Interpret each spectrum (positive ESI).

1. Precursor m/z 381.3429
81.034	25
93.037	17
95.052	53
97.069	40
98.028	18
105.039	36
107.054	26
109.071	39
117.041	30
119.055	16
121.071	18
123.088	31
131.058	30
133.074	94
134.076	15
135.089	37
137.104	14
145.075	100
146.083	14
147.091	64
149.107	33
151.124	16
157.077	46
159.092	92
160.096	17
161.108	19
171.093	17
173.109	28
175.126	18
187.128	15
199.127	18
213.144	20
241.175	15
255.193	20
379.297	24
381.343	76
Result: Fragments with one fitting formula: 151.124 C9H15N2+, 81.034 C5H5O+. Observed at 7.7 min.

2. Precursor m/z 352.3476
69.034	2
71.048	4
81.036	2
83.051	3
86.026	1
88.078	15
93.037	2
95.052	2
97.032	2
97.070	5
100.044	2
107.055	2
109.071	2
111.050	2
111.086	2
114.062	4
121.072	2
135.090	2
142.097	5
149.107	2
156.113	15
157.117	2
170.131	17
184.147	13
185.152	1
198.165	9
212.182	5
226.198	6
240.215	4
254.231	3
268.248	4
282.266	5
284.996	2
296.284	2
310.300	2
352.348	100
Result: Mass differences fit C3H6 to 310.300, C4H8 to 296.284. Observed at 7.9 min.

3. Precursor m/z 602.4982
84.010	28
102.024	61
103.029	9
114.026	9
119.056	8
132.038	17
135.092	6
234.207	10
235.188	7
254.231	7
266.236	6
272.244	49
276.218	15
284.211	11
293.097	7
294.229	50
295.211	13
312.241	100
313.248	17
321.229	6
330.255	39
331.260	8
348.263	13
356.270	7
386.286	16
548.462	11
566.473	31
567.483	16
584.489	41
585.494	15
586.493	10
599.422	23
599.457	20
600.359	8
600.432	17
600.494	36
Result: Mass differences fit 2 H2O to 566.473, 3 H2O to 548.462. Observed at 8.1 min.

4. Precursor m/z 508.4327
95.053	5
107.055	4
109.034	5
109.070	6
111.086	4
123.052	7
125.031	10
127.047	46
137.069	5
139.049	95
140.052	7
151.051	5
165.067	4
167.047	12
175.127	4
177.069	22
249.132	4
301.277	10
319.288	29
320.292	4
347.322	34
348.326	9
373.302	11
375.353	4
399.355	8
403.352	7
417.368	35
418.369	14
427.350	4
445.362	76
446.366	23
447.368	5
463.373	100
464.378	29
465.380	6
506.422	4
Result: Mass differences fit C2H7N to 463.373, C3H9NO2 to 417.368. Observed at 8.2 min.

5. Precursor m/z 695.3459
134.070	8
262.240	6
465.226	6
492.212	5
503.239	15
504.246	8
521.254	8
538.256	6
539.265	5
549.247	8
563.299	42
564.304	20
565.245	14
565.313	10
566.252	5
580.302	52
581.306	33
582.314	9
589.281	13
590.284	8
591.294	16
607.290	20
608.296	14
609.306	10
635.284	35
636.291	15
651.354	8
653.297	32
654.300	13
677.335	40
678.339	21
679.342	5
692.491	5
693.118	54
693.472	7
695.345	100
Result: Mass differences fit CO2 to 651.354, C5H8O4 to 563.299. Observed at 8.2 min.

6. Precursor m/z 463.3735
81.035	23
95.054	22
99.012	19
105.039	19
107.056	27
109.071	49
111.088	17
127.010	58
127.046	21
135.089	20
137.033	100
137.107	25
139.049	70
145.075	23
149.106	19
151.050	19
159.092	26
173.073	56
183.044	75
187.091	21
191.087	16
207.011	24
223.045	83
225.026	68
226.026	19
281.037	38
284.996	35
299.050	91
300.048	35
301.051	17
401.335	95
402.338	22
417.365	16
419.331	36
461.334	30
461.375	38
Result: Mass differences fit CH2O2 to 417.365. Fragments with one fitting formula: 137.107 C8H13N2+, 81.035 C5H5O+. Observed at 8.3 min.

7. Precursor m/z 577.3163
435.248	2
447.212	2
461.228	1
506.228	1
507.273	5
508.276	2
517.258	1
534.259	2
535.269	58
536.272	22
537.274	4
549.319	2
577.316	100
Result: Ranked ion formulas (unconfirmed): C33H46NaO7+ 0.10. Observed at 8.5 min.

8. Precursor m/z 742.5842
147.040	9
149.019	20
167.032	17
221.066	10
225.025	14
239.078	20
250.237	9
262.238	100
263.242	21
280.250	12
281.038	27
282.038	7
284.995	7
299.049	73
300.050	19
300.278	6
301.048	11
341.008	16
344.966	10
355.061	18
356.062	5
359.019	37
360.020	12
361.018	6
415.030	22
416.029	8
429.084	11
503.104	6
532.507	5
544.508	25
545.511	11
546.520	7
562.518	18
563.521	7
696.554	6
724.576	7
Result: Likely the lipid HexCer 36:2;O3 (C42H79NO9, [M+H]+). Observed at 8.8 min.

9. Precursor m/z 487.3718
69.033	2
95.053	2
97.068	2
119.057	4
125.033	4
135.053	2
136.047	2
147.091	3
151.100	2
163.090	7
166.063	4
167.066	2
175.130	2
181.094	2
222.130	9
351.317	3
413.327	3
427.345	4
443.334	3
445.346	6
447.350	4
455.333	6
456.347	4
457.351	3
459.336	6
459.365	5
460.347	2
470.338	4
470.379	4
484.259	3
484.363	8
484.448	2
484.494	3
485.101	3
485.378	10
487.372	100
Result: Mass differences fit NH3 to 470.338, C2H4 to 459.336, C2H4O2 to 427.345. Fragments with one fitting formula: 147.091 C9H11N2+. Observed at 8.9 min.

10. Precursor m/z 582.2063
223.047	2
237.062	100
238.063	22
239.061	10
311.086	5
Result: Ranked ion formulas (unconfirmed): C23H36NO16+ 0.33. Observed at 9.0 min.

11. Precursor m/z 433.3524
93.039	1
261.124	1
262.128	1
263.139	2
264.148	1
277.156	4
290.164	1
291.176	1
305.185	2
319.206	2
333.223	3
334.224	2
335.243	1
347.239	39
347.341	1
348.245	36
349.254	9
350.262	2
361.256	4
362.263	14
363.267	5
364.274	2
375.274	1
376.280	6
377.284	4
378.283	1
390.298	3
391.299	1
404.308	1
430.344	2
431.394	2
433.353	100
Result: Ranked ion formulas (unconfirmed): C31H45O+ 0.28. Observed at 9.6 min.

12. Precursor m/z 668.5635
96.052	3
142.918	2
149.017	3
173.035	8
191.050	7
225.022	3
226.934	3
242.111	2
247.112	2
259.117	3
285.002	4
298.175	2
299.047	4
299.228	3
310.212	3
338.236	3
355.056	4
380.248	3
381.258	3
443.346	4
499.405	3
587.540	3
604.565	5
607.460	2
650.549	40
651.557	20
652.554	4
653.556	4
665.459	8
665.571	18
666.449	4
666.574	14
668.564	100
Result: Ion formula probably C43H74NO4+. Observed at 11.3 min.

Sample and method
Sample origin: Rivulariaceae (cyanobacteria)
Instrument: maXis
Sample metadata: extract: crude extract; method: C18 reversed phase LC-MS/MS, maXis Q-TOF, ESI
Title: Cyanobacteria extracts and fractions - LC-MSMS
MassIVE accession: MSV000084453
